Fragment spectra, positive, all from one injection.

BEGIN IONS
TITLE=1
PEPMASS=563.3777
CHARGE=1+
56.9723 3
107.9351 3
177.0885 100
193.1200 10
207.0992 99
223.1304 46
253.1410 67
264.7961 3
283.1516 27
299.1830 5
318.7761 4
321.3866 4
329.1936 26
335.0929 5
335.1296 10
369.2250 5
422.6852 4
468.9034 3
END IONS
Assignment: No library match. Ranked ion formulas (unconfirmed): C27H56NaO10+ 0.13. Retention time: 353 s.

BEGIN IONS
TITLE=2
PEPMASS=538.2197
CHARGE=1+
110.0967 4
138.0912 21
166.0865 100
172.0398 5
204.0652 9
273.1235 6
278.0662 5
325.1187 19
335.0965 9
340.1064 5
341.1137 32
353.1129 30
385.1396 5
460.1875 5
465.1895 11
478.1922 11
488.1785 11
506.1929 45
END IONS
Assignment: C28H32N3O8+; most likely C28H31N3O8 as [M+H]+. No structure assigned. (p = 0.82). Retention time: 327 s.
Peak formulas, by exact mass: 110.0967: C7H12N+; 138.0912: C8H12NO+; 166.0865: C9H12NO2+; 172.0398: C10H6NO2+; 204.0652: C11H10NO3+; 273.1235: C15H17N2O3+; 278.0662: C13H12NO6+; 325.1187: C18H17N2O4+; 341.1137: C18H17N2O5+; 353.1129: C19H17N2O5+; 385.1396: C20H21N2O6+; 460.1875: C26H26N3O5+ loss of C2H6O3; 506.1929: C27H28N3O7+ loss of CH4O

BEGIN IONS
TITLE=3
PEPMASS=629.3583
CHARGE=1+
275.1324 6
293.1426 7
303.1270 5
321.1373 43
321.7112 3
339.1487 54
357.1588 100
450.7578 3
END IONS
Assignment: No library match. Ranked ion formulas (unconfirmed): C29H59O10P2+ 0.20. Retention time: 255 s.

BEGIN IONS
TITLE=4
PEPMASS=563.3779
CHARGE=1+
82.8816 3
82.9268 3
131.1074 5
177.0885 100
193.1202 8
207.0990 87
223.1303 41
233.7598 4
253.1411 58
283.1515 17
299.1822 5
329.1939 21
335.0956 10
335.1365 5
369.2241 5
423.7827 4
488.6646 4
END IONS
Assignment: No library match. Ranked ion formulas (unconfirmed): C27H56NaO10+ 0.30. Retention time: 352 s.

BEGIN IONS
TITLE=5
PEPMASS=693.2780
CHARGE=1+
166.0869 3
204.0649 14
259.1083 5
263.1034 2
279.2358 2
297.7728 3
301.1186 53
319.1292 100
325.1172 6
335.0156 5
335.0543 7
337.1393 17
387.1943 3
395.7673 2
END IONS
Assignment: Tentative composition C35H41N4O11+. (p = 0.74). Retention time: 286 s.
Peak formulas, by exact mass: 204.0649: C11H10NO3+; 259.1083: C14H15N2O3+; 301.1186: C16H17N2O4+; 319.1292: C16H19N2O5+; 325.1172: C18H17N2O4+; 335.0156: C13H7N2O9+; 335.0543: C19H11O6+; 337.1393: C16H21N2O6+

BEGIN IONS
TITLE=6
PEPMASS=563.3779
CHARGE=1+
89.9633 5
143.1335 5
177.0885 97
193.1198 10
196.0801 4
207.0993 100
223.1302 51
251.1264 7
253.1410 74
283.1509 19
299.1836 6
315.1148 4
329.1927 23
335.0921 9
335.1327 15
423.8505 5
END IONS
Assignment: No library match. Ranked ion formulas (unconfirmed): C27H56NaO10+ 0.31. Retention time: 349 s.

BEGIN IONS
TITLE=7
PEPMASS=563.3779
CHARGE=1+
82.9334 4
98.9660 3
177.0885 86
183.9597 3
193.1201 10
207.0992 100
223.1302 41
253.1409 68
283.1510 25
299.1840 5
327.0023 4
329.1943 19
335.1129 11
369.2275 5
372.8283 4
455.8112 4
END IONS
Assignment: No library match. Formula: undetermined. Retention time: 350 s.

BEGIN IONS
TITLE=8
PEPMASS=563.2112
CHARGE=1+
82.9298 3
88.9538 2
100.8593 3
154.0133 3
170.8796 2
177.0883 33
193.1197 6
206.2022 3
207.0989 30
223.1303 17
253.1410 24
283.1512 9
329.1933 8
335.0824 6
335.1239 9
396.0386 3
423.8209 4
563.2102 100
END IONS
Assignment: C26H36NaO12+; most likely C26H36O12 as [M+Na]+. No structure assigned. A better scan would help confirm this. (p = 0.88). Retention time: 339 s.
Peak formulas, by exact mass: 177.0883: C9H14NaO2+; 193.1197: C10H18NaO2+; 207.0989: C10H16NaO3+; 223.1303: C11H20NaO3+; 253.1410: C12H22NaO4+; 283.1512: C13H24NaO5+; 329.1933: C15H30NaO6+; 563.2102: C26H36NaO12+ precursor

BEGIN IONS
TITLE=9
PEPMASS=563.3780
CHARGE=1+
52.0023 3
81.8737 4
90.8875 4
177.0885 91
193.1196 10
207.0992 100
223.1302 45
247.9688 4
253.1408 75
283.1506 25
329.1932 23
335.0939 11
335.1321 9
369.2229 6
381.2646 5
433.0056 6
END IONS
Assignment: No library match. Ranked ion formulas (unconfirmed): C27H56NaO10+ 0.12. Retention time: 348 s.

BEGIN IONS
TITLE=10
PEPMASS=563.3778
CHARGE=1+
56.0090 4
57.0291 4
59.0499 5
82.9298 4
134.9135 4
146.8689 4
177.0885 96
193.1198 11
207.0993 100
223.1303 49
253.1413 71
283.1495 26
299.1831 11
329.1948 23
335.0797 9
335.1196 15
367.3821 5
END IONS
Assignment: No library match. Ranked ion formulas (unconfirmed): C27H56NaO10+ 0.12. Low-mass fragments fit 59.0499 C3H7O+. Retention time: 349 s.

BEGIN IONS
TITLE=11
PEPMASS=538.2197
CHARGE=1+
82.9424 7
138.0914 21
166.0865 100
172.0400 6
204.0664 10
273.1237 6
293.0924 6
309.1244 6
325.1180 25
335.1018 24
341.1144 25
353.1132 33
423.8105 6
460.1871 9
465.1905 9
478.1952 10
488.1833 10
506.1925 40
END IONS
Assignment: C28H32N3O8+; most likely C28H31N3O8 as [M+H]+. No structure assigned. (p = 0.81). Retention time: 328 s.
Peak formulas, by exact mass: 138.0914: C8H12NO+; 166.0865: C9H12NO2+; 172.0400: C10H6NO2+; 204.0664: C11H10NO3+; 273.1237: C15H17N2O3+; 293.0924: C17H13N2O3+; 309.1244: C18H17N2O3+; 325.1180: C18H17N2O4+; 335.1018: C19H15N2O4+; 341.1144: C18H17N2O5+; 353.1132: C19H17N2O5+; 460.1871: C26H26N3O5+ loss of C2H6O3; 465.1905: C27H29O7+ loss of CH3N3O; 478.1952: C26H28N3O6+ loss of C2H4O2; 488.1833: C27H26N3O6+ loss of CH6O2; 506.1925: C27H28N3O7+ loss of CH4O

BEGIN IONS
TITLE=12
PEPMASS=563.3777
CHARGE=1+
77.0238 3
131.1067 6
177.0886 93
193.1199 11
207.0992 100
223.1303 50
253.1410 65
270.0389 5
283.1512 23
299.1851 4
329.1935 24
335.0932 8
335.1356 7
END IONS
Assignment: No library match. Ranked ion formulas (unconfirmed): C27H56NaO10+ 0.12. Retention time: 350 s.

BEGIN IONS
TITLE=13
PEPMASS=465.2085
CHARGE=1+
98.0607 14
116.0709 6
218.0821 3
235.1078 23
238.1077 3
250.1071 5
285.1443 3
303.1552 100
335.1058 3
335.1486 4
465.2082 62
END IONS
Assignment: [M+H]+ of C19H32N2O11; a weak lead is COC1=C(NC(CCC(N)=O)COC2OC(CO)C(O)C(O)C2O)CC(O)(CO)CC1=O or something close to it. (p = 0.51). Retention time: 113 s.
Peak formulas, by exact mass: 98.0607: C5H8NO+; 116.0709: C5H10NO2+; 235.1078: C12H15N2O3+; 250.1071: C13H16NO4+; 303.1552: C13H23N2O6+; 465.2082: C19H33N2O11+ precursor
Ranked candidates for C19H32N2O11 [M+H]+: COC1=C(NC(CCC(N)=O)COC2OC(CO)C(O)C(O)C2O)CC(O)(CO)CC1=O: 38%; COC1=C(NC(CCC(N)=O)COC2C(CO)OC(O)C(O)C2O)CC(O)(CO)CC1=O: 18%; COC1=C(NC(CO)CCC(N)=O)CC(CO)(OC2C(CO)OC(O)C(O)C2O)CC1=O: 3%; something else: 41%

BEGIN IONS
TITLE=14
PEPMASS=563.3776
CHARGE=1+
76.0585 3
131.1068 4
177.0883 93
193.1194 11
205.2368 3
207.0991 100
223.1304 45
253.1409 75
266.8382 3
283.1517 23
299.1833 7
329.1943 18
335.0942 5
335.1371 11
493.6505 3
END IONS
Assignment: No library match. Ranked ion formulas (unconfirmed): C27H56NaO10+ 0.41. Retention time: 353 s.

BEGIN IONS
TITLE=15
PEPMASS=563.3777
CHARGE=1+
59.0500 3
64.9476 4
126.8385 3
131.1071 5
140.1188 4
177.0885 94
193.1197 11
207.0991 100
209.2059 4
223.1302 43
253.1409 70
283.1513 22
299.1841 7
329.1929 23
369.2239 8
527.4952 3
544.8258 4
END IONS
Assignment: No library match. Ranked ion formulas (unconfirmed): C27H56NaO10+ 0.12. Retention time: 352 s.

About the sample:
Organism or sample type: Coreopsis lanceolata
Mass spectrometer: Orbitrap Fusion
Material: stem
Setting: botanical garden, adult live plants
Dataset: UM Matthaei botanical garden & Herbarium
